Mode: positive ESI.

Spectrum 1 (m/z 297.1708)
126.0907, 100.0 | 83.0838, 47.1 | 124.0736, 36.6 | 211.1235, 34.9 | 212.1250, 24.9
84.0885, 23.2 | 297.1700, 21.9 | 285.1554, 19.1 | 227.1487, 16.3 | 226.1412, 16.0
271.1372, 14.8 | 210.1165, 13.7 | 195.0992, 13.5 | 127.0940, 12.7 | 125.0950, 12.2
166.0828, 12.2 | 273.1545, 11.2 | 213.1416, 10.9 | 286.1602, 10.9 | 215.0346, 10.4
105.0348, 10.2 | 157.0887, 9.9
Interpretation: Fragments with one fitting formula: 126.0907 C7H12NO+. No confident formula. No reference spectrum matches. Observed at 3.5 min.

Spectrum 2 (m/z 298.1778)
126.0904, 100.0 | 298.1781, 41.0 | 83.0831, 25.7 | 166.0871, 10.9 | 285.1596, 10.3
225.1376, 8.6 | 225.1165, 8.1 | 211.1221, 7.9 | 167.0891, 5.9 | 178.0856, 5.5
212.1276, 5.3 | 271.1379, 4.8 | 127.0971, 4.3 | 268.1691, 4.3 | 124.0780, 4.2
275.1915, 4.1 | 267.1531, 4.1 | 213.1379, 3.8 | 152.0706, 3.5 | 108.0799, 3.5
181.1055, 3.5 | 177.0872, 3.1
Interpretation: Best ion formula, uncertain: C17H25NNaO2+. A better scan would help confirm this. Observed at 3.5 min.
Peak formulas, by exact mass: 298.1781 precursor; 178.0856 C10H12NO2+; 126.0904 C7H12NO+
Candidates for C17H25NO2 [M+Na]+, with the chance of each: Menthyl anthranilate, CC1CCC(C(C)C)C(OC(=O)c2ccccc2N)C1 (13%); something else (87%)

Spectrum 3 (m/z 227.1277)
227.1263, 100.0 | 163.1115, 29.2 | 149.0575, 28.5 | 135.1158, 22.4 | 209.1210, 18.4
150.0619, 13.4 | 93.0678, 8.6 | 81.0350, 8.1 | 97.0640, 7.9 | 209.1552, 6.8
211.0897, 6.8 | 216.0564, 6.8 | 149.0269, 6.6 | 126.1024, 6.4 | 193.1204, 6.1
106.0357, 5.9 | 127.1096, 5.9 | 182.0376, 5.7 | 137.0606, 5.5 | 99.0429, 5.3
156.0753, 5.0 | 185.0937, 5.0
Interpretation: Composition C12H19O4+; not identified further. Observed at 3.5 min.

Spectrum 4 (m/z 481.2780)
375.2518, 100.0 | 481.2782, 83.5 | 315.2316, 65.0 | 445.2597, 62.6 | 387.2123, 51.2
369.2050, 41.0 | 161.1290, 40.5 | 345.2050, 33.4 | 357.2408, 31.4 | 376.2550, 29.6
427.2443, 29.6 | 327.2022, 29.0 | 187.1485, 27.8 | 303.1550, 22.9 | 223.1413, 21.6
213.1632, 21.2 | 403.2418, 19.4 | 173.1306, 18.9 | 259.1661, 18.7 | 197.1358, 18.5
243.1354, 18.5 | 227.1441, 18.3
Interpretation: Best ion formula, uncertain: C26H41O8+. A better scan would help confirm this. Observed at 3.5 min.

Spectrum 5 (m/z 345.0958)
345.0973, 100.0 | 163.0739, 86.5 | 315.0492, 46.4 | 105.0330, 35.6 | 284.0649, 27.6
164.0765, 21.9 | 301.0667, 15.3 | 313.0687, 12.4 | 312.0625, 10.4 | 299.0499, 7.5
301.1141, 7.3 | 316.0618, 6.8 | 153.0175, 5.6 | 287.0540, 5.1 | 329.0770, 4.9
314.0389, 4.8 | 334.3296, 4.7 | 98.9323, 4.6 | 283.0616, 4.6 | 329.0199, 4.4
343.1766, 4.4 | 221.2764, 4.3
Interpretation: Neutral losses: CH4O to 313.0687. Candidate ion formulas, none certain: C18H17O7+, score 0.86. Top candidate: [M+H]+ of C18H16O7. If C18H17O7+: fragments: 315.0492 C16H11O7+, 313.0687 C17H13O6+, 287.0540 C15H11O6+, 163.0739 C10H11O2+, 153.0175 C7H5O4+, 105.0330 C7H5O+. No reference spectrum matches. Observed at 3.5 min.

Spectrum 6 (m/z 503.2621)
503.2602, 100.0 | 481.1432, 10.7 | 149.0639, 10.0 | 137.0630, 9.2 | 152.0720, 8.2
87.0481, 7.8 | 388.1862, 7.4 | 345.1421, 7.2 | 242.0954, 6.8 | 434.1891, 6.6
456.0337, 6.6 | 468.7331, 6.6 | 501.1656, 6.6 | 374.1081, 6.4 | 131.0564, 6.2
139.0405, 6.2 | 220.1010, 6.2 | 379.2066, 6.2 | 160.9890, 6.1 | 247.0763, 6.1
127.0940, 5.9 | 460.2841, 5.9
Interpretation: Best ion formula, uncertain: C26H40NaO8+. A better scan would help confirm this. Observed at 3.5 min.

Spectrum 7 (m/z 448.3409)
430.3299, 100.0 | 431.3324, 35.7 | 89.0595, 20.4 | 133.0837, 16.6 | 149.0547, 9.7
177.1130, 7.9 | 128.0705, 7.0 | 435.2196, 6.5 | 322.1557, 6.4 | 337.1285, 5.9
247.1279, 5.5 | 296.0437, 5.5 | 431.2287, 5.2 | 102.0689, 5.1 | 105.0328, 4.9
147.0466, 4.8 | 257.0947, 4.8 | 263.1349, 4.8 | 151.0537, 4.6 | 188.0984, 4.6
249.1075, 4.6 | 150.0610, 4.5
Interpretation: Best ion formula, uncertain: C27H46NO4+. Class: Steroids and steroid derivatives. Observed at 3.5 min.
Peak formulas, by exact mass: 430.3299 C27H44NO3+; 151.0537 C12H7+; 128.0705 C6H10NO2+; 105.0328 C7H5O+

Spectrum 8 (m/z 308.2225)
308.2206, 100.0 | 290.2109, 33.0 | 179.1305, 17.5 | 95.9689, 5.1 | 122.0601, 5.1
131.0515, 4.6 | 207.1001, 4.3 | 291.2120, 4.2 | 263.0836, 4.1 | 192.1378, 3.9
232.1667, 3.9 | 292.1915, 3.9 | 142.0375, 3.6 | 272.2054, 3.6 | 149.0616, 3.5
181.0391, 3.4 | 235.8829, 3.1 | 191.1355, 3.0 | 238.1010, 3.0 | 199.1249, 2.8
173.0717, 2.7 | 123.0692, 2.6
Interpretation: Best ion formula, uncertain: C18H30NO3+. Observed at 3.6 min.

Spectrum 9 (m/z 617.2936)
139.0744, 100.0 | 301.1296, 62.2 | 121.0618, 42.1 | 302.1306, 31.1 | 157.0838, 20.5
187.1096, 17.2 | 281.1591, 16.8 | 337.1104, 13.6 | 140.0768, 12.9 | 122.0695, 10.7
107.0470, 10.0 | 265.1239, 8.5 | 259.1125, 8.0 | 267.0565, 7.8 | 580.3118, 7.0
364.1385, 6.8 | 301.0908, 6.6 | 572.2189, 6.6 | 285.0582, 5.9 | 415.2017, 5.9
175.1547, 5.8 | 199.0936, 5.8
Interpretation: Best ion formula, uncertain: C33H45O11+. A better scan would help confirm this. Observed at 3.6 min.

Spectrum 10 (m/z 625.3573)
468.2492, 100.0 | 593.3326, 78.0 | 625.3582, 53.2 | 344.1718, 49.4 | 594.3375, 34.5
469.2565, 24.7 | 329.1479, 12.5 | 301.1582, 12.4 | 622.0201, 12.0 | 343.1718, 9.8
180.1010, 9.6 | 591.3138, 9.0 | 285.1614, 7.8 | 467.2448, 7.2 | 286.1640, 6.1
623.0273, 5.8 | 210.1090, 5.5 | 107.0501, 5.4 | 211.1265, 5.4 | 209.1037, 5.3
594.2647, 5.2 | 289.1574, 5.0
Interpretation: C34H49N4O7+; most likely C34H48N4O7 as [M+H]+. No structure assigned. Class: Tetrapyrroles and derivatives. Observed at 3.6 min.
Peak formulas, by exact mass: 625.3582 precursor; 593.3326 C33H45N4O6+; 591.3138 C33H43N4O6+; 469.2565 C28H37O6+; 468.2492 C31H34NO3+; 467.2448 C22H35N4O7+; 344.1718 C22H22N3O+; 329.1479 C18H21N2O4+; 301.1582 C22H21O+; 289.1574 C21H21O+; 286.1640 C14H24NO5+; 285.1614 C22H21+; 211.1265 C7H19N2O5+; 180.1010 C10H14NO2+

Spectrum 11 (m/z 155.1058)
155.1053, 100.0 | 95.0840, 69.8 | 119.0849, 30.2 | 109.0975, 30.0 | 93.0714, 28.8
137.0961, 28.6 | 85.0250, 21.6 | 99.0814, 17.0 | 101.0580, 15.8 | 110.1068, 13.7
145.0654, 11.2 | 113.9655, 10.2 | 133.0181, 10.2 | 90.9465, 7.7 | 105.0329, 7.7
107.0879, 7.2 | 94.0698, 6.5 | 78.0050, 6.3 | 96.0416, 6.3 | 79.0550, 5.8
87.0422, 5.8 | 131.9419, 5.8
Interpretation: Best ion formula, uncertain: C9H15O2+. A better scan would help confirm this. Observed at 3.6 min.

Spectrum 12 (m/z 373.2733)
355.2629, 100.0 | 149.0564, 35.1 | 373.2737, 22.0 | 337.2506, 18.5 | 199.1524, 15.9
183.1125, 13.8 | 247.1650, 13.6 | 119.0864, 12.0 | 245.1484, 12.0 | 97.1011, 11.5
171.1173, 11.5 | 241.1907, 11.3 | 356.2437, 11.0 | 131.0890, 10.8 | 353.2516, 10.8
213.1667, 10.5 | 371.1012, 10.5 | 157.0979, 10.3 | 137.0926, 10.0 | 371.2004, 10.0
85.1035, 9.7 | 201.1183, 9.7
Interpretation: Composition C24H37O3+; not identified further. Observed at 3.6 min.

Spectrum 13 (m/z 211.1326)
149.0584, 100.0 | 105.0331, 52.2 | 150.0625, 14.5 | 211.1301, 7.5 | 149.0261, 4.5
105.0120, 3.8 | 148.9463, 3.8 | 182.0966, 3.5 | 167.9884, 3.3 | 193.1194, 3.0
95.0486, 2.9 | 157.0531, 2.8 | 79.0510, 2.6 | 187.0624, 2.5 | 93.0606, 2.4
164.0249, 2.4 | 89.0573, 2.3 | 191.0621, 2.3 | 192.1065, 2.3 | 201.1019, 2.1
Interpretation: C12H19O3+; most likely C12H18O3 as [M+H]+. No structure assigned. A better scan would help confirm this. Observed at 3.7 min.
Peak formulas, by exact mass: 211.1301 precursor; 149.0584 C9H9O2+; 105.0331 C7H5O+

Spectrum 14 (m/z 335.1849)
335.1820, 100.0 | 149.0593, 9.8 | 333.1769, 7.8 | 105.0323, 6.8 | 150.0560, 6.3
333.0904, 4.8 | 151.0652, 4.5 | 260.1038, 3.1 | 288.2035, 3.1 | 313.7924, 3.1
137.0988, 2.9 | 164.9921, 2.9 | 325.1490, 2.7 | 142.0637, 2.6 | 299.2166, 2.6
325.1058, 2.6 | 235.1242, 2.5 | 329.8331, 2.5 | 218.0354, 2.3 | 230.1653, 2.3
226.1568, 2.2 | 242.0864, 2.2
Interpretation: Fragments with one fitting formula: 142.0637 C10H8N+. No confident formula. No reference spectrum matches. Observed at 3.7 min.

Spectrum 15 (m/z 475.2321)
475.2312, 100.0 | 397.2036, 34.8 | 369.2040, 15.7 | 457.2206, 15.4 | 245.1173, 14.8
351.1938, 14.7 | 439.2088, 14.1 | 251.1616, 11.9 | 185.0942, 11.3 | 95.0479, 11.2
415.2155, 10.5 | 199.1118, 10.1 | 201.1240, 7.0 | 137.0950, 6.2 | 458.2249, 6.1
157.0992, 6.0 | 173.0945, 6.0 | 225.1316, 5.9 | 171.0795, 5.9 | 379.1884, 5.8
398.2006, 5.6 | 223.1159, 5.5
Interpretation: Composition C26H35O8+; not identified further. Observed at 3.7 min.
Peak formulas, by exact mass: 475.2312 precursor; 457.2206 C26H33O7+; 439.2088 C26H31O6+; 379.1884 C24H27O4+; 369.2040 C23H29O4+; 351.1938 C23H27O3+; 251.1616 C15H23O3+; 225.1316 C9H21O6+; 223.1159 C9H19O6+; 185.0942 C13H13O+; 173.0945 C12H13O+; 171.0795 C12H11O+; 137.0950 C9H13O+; 95.0479 C6H7O+

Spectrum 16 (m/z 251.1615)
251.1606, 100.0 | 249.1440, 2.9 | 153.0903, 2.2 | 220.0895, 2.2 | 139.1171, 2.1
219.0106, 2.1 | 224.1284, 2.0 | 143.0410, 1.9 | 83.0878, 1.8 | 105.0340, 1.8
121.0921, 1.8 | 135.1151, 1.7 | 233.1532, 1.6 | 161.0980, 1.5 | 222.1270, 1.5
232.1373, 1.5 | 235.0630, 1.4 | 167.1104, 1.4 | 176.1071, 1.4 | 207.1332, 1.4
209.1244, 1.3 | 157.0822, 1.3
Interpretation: Best ion formula, uncertain: C13H24NaO3+. Observed at 3.7 min.

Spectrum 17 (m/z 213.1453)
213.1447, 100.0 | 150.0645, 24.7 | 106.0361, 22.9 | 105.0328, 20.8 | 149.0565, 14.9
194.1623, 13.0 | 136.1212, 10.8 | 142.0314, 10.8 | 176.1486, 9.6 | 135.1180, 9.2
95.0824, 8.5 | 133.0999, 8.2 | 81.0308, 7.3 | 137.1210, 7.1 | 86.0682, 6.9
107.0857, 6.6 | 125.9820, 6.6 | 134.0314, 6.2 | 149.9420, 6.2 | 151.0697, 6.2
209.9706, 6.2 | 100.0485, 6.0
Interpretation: No confident formula. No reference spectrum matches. Observed at 3.8 min.

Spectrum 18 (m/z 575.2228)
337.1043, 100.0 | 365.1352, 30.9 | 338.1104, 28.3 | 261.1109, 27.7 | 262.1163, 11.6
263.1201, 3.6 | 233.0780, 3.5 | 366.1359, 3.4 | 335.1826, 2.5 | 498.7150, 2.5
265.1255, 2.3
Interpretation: Best ion formula, uncertain: C31H36NaO9+. Observed at 3.8 min.
Peak formulas, by exact mass: 261.1109 C15H17O4+

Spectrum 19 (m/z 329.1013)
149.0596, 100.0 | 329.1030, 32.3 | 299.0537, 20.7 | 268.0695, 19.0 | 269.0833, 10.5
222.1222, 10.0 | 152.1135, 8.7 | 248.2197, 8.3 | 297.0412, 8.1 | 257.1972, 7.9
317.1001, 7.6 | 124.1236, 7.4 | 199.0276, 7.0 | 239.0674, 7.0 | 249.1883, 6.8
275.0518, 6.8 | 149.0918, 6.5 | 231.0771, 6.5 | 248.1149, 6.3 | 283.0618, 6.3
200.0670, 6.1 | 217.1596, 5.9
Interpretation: Best ion formula, uncertain: C18H17O6+. Observed at 3.8 min.
Peak formulas, by exact mass: 329.1030 precursor; 299.0537 C16H11O6+; 149.0596 C9H9O2+

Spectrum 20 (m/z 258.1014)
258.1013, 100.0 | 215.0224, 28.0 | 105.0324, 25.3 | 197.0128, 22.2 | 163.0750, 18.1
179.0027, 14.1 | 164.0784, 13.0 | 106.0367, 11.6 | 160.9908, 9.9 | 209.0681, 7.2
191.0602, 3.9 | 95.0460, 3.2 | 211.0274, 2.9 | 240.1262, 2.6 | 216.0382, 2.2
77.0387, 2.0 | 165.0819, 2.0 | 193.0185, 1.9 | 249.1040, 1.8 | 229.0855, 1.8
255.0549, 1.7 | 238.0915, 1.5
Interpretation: Likely calcium adduct ion: CaC10H20NO4+. Observed at 3.9 min.

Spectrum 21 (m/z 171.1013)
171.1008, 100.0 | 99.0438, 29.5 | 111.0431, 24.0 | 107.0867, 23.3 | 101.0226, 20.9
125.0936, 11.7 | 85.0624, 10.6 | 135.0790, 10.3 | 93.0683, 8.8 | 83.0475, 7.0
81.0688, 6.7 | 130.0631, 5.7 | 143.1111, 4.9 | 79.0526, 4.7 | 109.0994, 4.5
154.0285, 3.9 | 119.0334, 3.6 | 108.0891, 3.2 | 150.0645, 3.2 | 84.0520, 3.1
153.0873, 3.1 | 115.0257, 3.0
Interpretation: Composition C9H15O3+; not identified further. A better scan would help confirm this. Observed at 3.9 min.

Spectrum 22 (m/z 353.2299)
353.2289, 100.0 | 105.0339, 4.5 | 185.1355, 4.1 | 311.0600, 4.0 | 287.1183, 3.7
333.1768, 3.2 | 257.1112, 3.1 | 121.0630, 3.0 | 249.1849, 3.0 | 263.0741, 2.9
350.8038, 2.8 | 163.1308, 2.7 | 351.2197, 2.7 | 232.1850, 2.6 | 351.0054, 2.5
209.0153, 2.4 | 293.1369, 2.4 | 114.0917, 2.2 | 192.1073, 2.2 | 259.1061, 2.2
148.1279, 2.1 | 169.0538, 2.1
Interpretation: Best ion formula, uncertain: C20H33O5+. A better scan would help confirm this. Observed at 4.0 min.

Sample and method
Organism: Homo sapiens
Instrument: maXis
Study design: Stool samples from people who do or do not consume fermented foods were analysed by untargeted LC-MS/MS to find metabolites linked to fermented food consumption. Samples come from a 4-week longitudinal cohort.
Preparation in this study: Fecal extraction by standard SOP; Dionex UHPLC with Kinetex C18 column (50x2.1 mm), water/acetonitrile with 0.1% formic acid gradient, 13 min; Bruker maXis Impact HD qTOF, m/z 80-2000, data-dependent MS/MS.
Material: feces
Title: Danone fermentation study
Tags: fecal, fermentation, fermented foods
